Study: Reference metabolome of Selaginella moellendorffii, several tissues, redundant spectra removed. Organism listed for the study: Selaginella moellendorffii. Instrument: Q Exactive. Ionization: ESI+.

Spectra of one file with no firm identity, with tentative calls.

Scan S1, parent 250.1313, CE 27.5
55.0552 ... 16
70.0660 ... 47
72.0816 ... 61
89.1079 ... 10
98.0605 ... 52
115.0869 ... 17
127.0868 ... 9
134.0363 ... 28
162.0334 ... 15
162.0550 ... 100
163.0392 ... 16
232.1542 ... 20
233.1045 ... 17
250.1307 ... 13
Losses from the precursor: NH3 to 233.1045. Low-mass fragments fit 127.0868 C6H11N2O+, 115.0869 C5H11N2O+, 98.0605 C5H8NO+, 89.1079 C4H13N2+.

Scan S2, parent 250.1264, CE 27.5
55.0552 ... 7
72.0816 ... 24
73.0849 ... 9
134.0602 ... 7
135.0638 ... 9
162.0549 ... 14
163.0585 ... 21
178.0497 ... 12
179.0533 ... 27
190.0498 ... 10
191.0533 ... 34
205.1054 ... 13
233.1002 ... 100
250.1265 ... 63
Losses from the precursor: NH3 to 233.1002, CH3NO to 205.1054, C3H9N to 191.0533. Fragment formulas: 233.1002 C14H17OS+, 191.0533 C11H11OS+, 179.0533 C10H11OS+. Ion formula probably C14H20NOS+.

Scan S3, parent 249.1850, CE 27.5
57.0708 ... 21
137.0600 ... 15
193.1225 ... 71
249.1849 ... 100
Losses from the precursor: C4H8 to 193.1225. Assigned ions: 193.1225 C12H17O2+, 137.0600 C8H9O2+, 57.0708 C4H9+. [M+H]+ of C16H24O2, probably 3',5'-Bis(tert-butyl)-4'-hydroxyacetophenone, CC(=O)c1cc(C(C)(C)C)c(O)c(C(C)(C)C)c1.
Candidates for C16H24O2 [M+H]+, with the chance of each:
- 3',5'-Bis(tert-butyl)-4'-hydroxyacetophenone, CC(=O)c1cc(C(C)(C)C)c(O)c(C(C)(C)C)c1: 0.76
- 1-(3,5-ditert-butyl-2-hydroxyphenyl)ethanone, CC(=O)c1cc(C(C)(C)C)cc(C(C)(C)C)c1O: 0.03
- 7-tert-butyl-2,2,8-trimethyl-3,4-dihydrochromen-6-ol, Cc1c2c(cc(O)c1C(C)(C)C)CCC(C)(C)O2: 0.03
- something else: 0.18

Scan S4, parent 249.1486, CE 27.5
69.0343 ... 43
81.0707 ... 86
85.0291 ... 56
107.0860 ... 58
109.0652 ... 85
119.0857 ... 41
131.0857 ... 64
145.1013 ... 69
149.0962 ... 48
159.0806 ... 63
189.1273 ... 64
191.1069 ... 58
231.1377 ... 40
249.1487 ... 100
Losses from the precursor: H2O to 231.1377, C2H4O2 to 189.1273. Main product ions: 145.1013 C11H13+, 109.0652 C7H9O+, 81.0707 C6H9+. C15H21O3+; most likely C15H20O3 as [M+H]+. No structure assigned.

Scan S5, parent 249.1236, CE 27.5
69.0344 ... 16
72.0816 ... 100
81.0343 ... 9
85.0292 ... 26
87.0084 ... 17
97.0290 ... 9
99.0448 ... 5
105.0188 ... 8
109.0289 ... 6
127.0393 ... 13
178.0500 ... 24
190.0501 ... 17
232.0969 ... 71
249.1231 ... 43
Losses from the precursor: NH3 to 232.0969, C3H9N to 190.0501. Peaks explained: 232.0969 C13H14NO3+, 178.0500 C9H8NO3+, 85.0292 C4H5O2+, 72.0816 C4H10N+. C13H17N2O3+; most likely C13H16N2O3 as [M+H]+. No structure assigned.

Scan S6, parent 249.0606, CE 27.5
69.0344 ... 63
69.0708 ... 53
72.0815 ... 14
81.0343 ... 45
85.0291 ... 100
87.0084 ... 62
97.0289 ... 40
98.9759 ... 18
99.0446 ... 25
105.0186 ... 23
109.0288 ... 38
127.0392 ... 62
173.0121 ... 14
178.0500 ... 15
Losses from the precursor: C6H10O5 to 87.0084. Fragment formulas: 127.0392 C6H7O3+, 87.0084 C3H3O3+, 85.0291 C4H5O2+, 81.0343 C5H5O+, 69.0708 C5H9+, 69.0344 C4H5O+. [M+H-H2O]+ of C9H14O9; a weak lead is O=C(O)CC(=O)OCC1OC(O)C(O)C(O)C1O or something close to it.
Candidates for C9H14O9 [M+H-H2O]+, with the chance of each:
- O=C(O)CC(=O)OCC1OC(O)C(O)C(O)C1O: 0.51
- O=CC(O)C(O)C(O)C(O)COC(=O)CC(=O)O: 0.04
- something else: 0.45

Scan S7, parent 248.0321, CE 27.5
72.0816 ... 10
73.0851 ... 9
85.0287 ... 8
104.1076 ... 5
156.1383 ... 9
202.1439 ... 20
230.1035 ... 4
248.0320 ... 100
Low-mass fragments fit 85.0287 C4H5O2+.

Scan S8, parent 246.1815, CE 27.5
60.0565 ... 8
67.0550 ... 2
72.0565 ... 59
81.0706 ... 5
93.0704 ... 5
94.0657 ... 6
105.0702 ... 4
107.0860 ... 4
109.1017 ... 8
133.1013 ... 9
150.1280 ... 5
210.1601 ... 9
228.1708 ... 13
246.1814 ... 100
Losses from the precursor: H2O to 228.1708, 2 H2O to 210.1601. Fragment formulas: 228.1708 C11H22N3O2+, 210.1601 C11H20N3O+, 133.1013 C10H13+, 109.1017 C8H13+. Ion formula probably C11H24N3O3+.

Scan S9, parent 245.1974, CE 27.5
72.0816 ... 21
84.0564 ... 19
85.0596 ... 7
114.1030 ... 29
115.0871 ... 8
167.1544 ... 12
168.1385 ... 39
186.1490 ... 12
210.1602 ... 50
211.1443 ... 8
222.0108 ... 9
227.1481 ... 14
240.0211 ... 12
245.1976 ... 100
Losses from the precursor: H2O + NH3 to 210.1602. Low-mass fragments fit 168.1385 C10H18NO+, 167.1544 C10H19N2+, 115.0871 C5H11N2O+, 114.1030 C5H12N3+. Tentative formulas, best first: C11H25N4O2+ (48% of fragment height).

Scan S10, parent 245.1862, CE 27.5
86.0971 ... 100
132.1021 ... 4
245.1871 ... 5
[M+H]+ of C12H24N2O3; a weak lead is Leucylleucine, CC(C)CC(N)C(=O)NC(CC(C)C)C(=O)O or something close to it. Likely class: Carboxylic acids and derivatives.
Candidates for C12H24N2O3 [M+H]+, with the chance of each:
- Leucylleucine, CC(C)CC(N)C(=O)NC(CC(C)C)C(=O)O: 0.53
- H-Leu-Ile-OH, CCC(C)C(NC(=O)C(N)CC(C)C)C(=O)O: 0.07
- H-Ile-Leu-OH, CCC(C)C(N)C(=O)NC(CC(C)C)C(=O)O: 0.04
- something else: 0.36

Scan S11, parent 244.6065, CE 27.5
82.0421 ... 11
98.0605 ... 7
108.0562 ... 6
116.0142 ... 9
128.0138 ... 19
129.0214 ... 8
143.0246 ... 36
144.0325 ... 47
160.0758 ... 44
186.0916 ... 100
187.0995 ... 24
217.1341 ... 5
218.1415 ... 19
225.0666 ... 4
No confident match or formula.

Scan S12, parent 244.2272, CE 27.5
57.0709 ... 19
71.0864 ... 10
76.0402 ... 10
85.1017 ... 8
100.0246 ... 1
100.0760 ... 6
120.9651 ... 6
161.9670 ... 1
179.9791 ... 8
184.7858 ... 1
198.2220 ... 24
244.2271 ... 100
Losses from the precursor: CH2O2 to 198.2220. Main product ions: 198.2220 C13H28N+, 57.0709 C4H9+. [M+H]+ of C14H29NO2; probably 2-(dodecylamino)acetic acid, CCCCCCCCCCCCNCC(=O)O or a near isomer. Likely class: Carboxylic acids and derivatives.
Candidates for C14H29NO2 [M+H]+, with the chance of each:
- 2-(dodecylamino)acetic acid, CCCCCCCCCCCCNCC(=O)O: 0.79
- something else: 0.21

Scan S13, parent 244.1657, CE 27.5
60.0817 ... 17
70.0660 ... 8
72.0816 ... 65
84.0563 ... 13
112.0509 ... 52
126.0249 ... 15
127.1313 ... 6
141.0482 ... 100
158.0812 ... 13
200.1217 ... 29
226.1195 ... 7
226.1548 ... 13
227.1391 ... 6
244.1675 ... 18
Losses from the precursor: H2O to 226.1548. Peaks explained: 226.1548 C11H20N3O2+, 158.0812 C7H12NO3+, 112.0509 C4H6N3O+, 84.0563 C3H6N3+, 72.0816 C4H10N+, 60.0817 C3H10N+. Ion formula probably C11H22N3O3+.

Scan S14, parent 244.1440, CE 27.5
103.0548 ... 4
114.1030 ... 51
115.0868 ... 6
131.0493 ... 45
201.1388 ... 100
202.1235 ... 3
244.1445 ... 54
Losses from the precursor: HNCO to 201.1388. Fragments: 201.1388 C13H17N2+, 131.0493 C9H7O+, 115.0868 C5H11N2O+, 114.1030 C5H12N3+, 103.0548 C8H7+. Ion formula probably C14H18N3O+.

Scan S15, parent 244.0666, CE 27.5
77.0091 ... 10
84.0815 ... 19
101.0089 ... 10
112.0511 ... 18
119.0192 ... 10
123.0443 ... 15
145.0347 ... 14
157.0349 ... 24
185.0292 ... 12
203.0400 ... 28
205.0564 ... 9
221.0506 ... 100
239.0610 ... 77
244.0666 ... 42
Low-mass fragments fit 112.0511 C4H6N3O+.

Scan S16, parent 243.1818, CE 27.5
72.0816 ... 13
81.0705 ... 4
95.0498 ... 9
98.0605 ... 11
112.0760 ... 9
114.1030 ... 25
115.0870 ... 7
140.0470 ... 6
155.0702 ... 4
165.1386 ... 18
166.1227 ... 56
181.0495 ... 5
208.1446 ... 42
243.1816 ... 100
Losses from the precursor: H2O + NH3 to 208.1446. Tentative formulas, best first: C11H23N4O2+ (80% of fragment height). The first would be C11H22N4O2 as [M+H]+. Under C11H23N4O2+: fragment formulas: 208.1446 C11H18N3O+, 166.1227 C10H16NO+, 165.1386 C10H17N2+, 114.1030 C5H12N3+.

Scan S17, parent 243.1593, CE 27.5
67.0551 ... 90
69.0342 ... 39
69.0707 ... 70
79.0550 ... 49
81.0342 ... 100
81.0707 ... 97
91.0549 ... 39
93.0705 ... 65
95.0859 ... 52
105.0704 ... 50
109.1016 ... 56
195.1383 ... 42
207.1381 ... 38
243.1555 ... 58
Losses from the precursor: 2 H2O to 207.1381. Low-mass fragments fit 109.1016 C8H13+, 95.0859 C7H11+, 93.0705 C7H9+, 81.0342 C5H5O+.

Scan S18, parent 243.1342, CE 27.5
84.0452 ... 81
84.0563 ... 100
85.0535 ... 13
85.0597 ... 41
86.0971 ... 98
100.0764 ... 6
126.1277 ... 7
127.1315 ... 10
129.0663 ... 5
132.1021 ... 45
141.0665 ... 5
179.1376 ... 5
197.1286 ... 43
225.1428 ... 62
Losses from the precursor: CH2O2 to 197.1286. Main product ions: 197.1286 C10H17N2O2+, 132.1021 C6H14NO2+, 86.0971 C5H12N+, 84.0452 C4H6NO+. C11H19N2O4+; most likely C11H18N2O4 as [M+H]+. No structure assigned. Likely class: Carboxylic acids and derivatives.
Candidates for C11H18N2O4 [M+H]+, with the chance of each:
- Pyroglutamylleucine, CC(C)CC(NC(=O)C1CCC(=O)N1)C(=O)O: 0.14
- PyroglutamylIsoleucine, CCC(C)C(NC(=O)C1CCC(=O)N1)C(=O)O: 0.05
- something else: 0.81

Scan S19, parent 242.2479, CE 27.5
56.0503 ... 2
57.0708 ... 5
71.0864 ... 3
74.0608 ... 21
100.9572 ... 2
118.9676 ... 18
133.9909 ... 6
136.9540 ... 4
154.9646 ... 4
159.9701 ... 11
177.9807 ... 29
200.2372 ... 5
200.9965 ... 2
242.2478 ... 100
Losses from the precursor: C2H2O to 200.2372. Ion formula probably C15H32NO+. The call may need more than this one scan.

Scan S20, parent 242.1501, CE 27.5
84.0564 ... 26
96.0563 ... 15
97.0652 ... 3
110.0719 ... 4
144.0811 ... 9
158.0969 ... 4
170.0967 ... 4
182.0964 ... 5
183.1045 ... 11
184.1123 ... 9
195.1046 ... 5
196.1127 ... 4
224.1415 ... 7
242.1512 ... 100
Peaks explained: 144.0811 C10H10N+, 96.0563 C4H6N3+, 84.0564 C3H6N3+. C11H20N3O3+; most likely C11H19N3O3 as [M+H]+. No structure assigned.

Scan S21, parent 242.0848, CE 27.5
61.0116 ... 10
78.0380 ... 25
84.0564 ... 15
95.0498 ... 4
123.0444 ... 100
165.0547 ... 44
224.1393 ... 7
Tentative formulas, best first: C11H16NO3S+ (53% of fragment height). The first would be C11H15NO3S as [M+H]+. Under C11H16NO3S+: assigned ions: 165.0547 C9H9O3+, 123.0444 C7H7O2+, 78.0380 C2H8NS+, 61.0116 C2H5S+.

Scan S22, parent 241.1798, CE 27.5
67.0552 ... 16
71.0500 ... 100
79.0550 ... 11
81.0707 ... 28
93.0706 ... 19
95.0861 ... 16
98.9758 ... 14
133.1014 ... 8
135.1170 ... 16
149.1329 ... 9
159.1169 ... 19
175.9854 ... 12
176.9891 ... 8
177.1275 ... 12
Fragment formulas: 159.1169 C12H15+, 135.1170 C10H15+, 93.0706 C7H9+, 81.0707 C6H9+, 71.0500 C4H7O+, 67.0552 C5H7+. C14H25O3+; most likely C14H24O3 as [M+H]+. No structure assigned.
Candidates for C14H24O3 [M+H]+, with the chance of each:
- methyl 12-methoxydodeca-9,11-dienoate, COC=CC=CCCCCCCCC(=O)OC: 0.21
- something else: 0.79

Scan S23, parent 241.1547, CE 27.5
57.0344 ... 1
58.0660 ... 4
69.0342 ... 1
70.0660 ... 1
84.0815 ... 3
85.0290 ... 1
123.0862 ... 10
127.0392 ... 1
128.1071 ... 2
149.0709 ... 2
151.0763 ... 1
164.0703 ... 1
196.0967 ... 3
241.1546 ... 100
Losses from the precursor: C2H7N to 196.0967. Ion formula probably C12H21N2O3+. The call may need more than this one scan.

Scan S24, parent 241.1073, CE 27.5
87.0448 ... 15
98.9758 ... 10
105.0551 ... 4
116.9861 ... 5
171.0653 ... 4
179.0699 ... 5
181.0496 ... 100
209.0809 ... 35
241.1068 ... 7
Losses from the precursor: CH4O to 209.0809. Tentatively 1-(4-hydroxy-3,5-dimethoxyphenyl)-3-methoxypropan-1-one, COCCC(=O)c1cc(OC)c(O)c(OC)c1 (C12H16O5, [M+H]+). Likely class: Organooxygen compounds.
Candidates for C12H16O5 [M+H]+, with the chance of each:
- 1-(4-hydroxy-3,5-dimethoxyphenyl)-3-methoxypropan-1-one, COCCC(=O)c1cc(OC)c(O)c(OC)c1: 0.67
- something else: 0.33

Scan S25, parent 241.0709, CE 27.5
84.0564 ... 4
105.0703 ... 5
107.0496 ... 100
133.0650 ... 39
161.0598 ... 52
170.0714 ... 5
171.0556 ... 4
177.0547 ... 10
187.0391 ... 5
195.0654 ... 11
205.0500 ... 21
Losses from the precursor: 2 H2O to 205.0500, CH2O2 to 195.0654, CH2O2 + H2O to 177.0547. Main product ions: 161.0598 C10H9O2+, 107.0496 C7H7O+. Tentatively Eucomic acid, O=C(O)CC(O)(Cc1ccc(O)cc1)C(=O)O (C11H12O6, [M+H]+). Likely class: Phenylpropanoic acids.
Candidates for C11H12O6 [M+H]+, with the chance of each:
- Eucomic acid, O=C(O)CC(O)(Cc1ccc(O)cc1)C(=O)O: 0.62
- 2-hydroxy-2-[2-(4-hydroxyphenyl)ethyl]propanedioic acid, O=C(O)C(O)(CCc1ccc(O)cc1)C(=O)O: 0.04
- O=C(O)C(Cc1ccc(O)c(CO)c1)C(=O)O: 0.03
- something else: 0.31

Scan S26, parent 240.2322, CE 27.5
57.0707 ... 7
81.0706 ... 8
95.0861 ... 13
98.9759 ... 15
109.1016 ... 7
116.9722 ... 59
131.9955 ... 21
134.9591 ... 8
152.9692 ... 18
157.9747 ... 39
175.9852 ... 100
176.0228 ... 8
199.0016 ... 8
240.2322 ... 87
Ion formula probably C15H30NO+. The call may need more than this one scan. Some main peaks are unassigned, so the spectrum may be mixed.

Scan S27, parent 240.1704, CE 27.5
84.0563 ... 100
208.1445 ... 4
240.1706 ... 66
C12H22N3O2+; most likely C12H21N3O2 as [M+H]+. No structure assigned.
Candidates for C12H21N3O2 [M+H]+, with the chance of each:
- (1-methoxycycloheptyl)-(3-methyltriazol-4-yl)methanol, COC1(C(O)c2cnnn2C)CCCCCC1: 0.27
- something else: 0.73

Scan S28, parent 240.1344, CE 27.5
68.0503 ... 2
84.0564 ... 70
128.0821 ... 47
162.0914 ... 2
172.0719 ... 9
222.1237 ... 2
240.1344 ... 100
Losses from the precursor: C5H8 to 172.0719. Main product ions: 172.0719 C6H10N3O3+, 128.0821 C5H10N3O+, 84.0564 C3H6N3+. C11H18N3O3+; most likely C11H17N3O3 as [M+H]+. No structure assigned.

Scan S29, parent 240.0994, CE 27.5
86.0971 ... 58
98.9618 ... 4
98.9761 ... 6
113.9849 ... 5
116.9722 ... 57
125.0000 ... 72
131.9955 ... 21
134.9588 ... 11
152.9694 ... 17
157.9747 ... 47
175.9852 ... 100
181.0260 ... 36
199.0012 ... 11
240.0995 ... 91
Losses from the precursor: C3H9N to 181.0260. Ion formula probably C8H19NO5P+. The call may need more than this one scan.
